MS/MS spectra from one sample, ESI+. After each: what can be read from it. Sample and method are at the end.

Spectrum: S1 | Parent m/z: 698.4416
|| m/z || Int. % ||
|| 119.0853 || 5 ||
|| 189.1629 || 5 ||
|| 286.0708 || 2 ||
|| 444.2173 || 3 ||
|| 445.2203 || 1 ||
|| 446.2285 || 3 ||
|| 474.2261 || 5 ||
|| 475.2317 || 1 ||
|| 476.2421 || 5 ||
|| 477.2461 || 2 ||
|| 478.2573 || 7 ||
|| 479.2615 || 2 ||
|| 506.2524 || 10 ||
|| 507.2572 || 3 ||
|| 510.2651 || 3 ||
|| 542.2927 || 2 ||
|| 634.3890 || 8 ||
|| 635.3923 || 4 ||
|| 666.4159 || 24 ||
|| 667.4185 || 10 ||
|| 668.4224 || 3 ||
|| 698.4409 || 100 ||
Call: Precursor loses CH4O to 666.4159. Fragments with one fitting formula: 119.0853 C9H11+. Candidate ion formulas, none certain: C37H65NO9P+ (score 0.14, explains 96%). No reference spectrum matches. tR 20.7 min.

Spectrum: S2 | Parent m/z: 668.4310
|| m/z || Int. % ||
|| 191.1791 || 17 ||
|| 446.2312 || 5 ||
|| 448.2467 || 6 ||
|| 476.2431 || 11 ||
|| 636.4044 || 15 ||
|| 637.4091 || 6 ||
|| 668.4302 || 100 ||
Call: Likely formula C43H57NO5 ([M+H]+, ion C43H58NO5+). Confidence 0.77. tR 21.1 min.
Peak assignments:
- m/z 191.1791 C14H23+
- m/z 446.2312 C28H32NO4+
- m/z 448.2467 C28H34NO4+
- m/z 476.2431 C29H34NO5+ (C14H24 lost)
- m/z 636.4044 C42H54NO4+ (CH4O lost)
- m/z 668.4302 precursor

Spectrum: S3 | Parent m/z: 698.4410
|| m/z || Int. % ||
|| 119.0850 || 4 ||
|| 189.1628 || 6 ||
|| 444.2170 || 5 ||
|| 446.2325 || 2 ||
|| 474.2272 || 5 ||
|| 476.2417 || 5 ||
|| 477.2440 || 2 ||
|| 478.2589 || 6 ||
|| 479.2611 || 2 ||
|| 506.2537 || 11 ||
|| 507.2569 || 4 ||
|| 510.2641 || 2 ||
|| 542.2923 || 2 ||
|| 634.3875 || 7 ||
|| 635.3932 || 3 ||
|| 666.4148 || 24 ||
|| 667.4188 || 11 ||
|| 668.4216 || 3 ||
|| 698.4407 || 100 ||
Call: Precursor loses CH4O to 666.4148. Fragments with one fitting formula: 119.0850 C9H11+. Candidate ion formulas, none certain: C44H60NO6+ (score 0.14, explains 92%). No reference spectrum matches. tR 21.2 min.

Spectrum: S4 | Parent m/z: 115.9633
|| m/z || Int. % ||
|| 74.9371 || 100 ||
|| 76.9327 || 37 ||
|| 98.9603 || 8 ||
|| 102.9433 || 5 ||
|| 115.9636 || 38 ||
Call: Reads as inorganic or metal-containing ion. A better scan would help confirm this. Confidence 0.76. tR 21.8 min.

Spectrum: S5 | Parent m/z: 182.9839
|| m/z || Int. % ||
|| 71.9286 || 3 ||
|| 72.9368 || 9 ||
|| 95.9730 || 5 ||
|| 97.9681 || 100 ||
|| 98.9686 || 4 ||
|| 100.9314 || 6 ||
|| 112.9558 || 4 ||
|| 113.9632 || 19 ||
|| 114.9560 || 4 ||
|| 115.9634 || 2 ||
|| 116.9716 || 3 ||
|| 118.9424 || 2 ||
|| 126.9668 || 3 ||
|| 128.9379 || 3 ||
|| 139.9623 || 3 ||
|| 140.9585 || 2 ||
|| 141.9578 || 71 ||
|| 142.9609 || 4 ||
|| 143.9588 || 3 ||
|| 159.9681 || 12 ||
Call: Reads as inorganic or metal-containing ion. Confidence 0.80. tR 22.5 min.

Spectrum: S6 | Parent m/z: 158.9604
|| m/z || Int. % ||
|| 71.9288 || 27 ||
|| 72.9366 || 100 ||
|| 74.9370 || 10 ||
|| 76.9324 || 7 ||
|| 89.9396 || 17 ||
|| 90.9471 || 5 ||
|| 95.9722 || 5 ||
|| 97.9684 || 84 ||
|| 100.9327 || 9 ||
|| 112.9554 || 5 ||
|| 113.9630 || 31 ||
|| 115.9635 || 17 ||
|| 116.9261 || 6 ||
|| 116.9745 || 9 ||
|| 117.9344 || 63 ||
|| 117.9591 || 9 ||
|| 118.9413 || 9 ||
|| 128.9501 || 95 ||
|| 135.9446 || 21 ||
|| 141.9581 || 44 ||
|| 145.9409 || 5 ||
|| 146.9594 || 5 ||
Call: Reads as iron adduct ion (FeC3H5NO3+). Confidence 0.80. tR 22.6 min.

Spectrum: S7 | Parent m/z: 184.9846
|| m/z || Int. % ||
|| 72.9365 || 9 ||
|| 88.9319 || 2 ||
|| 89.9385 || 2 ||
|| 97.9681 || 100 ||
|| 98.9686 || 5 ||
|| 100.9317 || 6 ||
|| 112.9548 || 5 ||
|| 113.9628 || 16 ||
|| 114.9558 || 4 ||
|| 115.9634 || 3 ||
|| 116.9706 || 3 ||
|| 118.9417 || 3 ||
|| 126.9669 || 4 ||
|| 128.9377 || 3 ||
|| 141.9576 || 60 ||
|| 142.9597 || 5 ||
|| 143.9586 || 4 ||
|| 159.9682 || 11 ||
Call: Reads as inorganic or metal-containing ion. Confidence 0.80. tR 22.8 min.

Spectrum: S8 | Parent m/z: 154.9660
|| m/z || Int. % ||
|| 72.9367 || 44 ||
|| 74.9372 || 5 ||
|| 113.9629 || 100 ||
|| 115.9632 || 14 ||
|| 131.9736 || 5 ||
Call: Reads as inorganic or metal-containing ion. Confidence 0.80. tR 22.9 min.

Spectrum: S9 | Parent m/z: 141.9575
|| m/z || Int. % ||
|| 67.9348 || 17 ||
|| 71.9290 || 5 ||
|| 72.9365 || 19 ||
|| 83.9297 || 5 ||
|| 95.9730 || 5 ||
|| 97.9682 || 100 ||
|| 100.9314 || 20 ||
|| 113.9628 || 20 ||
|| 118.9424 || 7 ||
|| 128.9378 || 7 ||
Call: Precursor loses CO to 113.9628, CO2 to 97.9682. No formula scored well. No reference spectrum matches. tR 23.0 min.

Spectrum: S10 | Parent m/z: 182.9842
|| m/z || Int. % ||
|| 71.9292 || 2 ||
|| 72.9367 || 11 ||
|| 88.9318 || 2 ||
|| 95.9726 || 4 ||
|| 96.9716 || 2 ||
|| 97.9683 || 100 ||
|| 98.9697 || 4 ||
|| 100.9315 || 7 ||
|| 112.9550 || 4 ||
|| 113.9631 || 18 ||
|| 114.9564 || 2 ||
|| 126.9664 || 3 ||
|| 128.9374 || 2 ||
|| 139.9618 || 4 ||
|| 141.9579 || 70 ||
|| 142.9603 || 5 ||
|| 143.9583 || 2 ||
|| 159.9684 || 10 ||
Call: Reads as inorganic or metal-containing ion. Confidence 0.80. tR 23.6 min.

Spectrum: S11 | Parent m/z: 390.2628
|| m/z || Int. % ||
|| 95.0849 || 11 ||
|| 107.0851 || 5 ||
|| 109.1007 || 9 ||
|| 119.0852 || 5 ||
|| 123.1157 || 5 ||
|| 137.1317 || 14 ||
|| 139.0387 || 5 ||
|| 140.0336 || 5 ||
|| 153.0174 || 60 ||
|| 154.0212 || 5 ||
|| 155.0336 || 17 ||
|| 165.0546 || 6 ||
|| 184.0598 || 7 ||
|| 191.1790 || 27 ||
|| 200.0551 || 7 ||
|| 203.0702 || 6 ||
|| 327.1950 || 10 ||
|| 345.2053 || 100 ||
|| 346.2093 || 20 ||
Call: Tentative composition C23H36NO4+. Confidence 0.74. tR 24.5 min.
Peak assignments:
- m/z 95.0849 C7H11+
- m/z 107.0851 C8H11+
- m/z 109.1007 C8H13+
- m/z 119.0852 C9H11+
- m/z 123.1157 C9H15+
- m/z 139.0387 C7H7O3+
- m/z 140.0336 C6H6NO3+
- m/z 153.0174 C7H5O4+
- m/z 155.0336 C7H7O4+
- m/z 165.0546 C9H9O3+
- m/z 184.0598 C8H10NO4+
- m/z 191.1790 C14H23+ (C9H13NO4 lost)
- m/z 203.0702 C12H11O3+ (C11H25NO lost)
- m/z 327.1950 C21H27O3+ (C2H9NO lost)
- m/z 345.2053 C21H29O4+ (C2H7N lost)

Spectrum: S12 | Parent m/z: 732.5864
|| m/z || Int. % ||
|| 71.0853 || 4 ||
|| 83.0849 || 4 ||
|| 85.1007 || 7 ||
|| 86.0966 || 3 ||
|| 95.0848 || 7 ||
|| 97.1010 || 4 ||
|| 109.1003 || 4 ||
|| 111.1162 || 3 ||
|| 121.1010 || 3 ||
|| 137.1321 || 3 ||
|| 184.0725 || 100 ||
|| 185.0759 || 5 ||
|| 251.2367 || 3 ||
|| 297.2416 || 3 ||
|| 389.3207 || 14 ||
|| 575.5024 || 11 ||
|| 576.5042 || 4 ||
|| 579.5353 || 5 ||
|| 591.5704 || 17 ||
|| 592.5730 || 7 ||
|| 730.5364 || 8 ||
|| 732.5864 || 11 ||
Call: Tentative composition C41H83NO7P+. Class: Glycerophospholipids. Confidence 0.75. tR 24.8 min.
Peak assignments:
- m/z 85.1007 C6H13+
- m/z 95.0848 C7H11+
- m/z 97.1010 C7H13+
- m/z 184.0725 C5H15NO4P+
- m/z 389.3207 C29H41+
- m/z 579.5353 C37H71O4+ (C4H12NO3P lost)
- m/z 591.5704 C39H75O3+ (C2H8NO4P lost)
- m/z 732.5864 precursor

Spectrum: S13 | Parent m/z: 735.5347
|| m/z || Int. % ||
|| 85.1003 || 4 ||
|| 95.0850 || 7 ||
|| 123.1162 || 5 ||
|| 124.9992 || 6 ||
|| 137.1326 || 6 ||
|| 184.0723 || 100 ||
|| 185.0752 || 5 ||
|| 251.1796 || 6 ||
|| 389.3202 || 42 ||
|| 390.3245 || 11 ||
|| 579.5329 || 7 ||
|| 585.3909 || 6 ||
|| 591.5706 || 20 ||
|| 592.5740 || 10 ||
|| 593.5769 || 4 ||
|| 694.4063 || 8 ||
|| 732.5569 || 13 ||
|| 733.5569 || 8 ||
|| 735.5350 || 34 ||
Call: Fragments with one fitting formula: 95.0850 C7H11+. No formula scored well. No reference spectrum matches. tR 24.9 min.

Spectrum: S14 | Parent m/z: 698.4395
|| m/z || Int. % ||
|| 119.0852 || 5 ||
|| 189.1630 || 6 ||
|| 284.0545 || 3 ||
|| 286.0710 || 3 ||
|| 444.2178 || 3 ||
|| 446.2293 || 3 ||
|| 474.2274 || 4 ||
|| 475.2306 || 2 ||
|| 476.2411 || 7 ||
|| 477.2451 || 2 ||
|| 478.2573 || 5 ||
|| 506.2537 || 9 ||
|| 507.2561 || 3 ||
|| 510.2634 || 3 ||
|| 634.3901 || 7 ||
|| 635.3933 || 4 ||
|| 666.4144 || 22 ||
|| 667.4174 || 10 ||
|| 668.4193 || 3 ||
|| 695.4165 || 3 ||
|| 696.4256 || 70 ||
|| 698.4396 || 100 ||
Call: Precursor loses CH4O to 666.4144. Fragments with one fitting formula: 119.0852 C9H11+. No formula scored well. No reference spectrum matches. tR 25.0 min.

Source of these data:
Species: Ircinia (sponge)
Sample metadata: method: C18 reversed phase, positive ESI, Bruker ImpactII Qq-TOF; setting: Solomon Islands; extract: dichloromethane-methanol (1:1); material: frozen sponge tissue
Project: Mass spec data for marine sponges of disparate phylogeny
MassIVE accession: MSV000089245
